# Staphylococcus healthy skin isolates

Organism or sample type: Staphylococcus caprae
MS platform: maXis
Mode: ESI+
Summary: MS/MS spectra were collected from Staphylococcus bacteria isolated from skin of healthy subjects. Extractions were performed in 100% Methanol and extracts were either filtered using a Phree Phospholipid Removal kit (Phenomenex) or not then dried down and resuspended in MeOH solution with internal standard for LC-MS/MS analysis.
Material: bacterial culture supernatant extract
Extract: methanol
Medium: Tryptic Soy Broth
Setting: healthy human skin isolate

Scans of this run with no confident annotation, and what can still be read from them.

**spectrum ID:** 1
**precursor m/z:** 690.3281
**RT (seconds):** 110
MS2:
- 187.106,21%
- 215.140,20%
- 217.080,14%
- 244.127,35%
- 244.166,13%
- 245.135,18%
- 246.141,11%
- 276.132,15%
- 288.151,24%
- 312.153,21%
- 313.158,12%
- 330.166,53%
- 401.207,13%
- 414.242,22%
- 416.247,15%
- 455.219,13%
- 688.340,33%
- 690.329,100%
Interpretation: C28H48N7O13+; most likely C28H47N7O13 as [M+H]+. No structure assigned. This scan alone may not settle the call. Confidence 0.74.
Peak assignments: 187.106 C8H15N2O3+; 215.140 C10H19N2O3+; 244.166 C11H22N3O3+; 690.329 C28H48N7O13+ precursor

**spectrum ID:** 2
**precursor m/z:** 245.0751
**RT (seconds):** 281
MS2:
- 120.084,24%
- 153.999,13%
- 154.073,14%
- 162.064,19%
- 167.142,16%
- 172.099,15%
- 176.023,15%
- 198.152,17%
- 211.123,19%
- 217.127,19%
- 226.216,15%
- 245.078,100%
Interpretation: Ion formula probably C12H14NaO4+. This ion alone may not settle the call.

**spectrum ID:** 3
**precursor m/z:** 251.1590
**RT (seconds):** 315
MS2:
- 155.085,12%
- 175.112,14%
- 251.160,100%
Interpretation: Ion formula probably C13H24NaO3+. This ion alone may not settle the call.

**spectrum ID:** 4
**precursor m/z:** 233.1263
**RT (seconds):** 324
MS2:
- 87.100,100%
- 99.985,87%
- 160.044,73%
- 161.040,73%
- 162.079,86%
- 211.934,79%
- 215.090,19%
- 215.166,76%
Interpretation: Ion formula C11H18N2NaO2+; adduct and structure open. This ion alone may not settle the call.
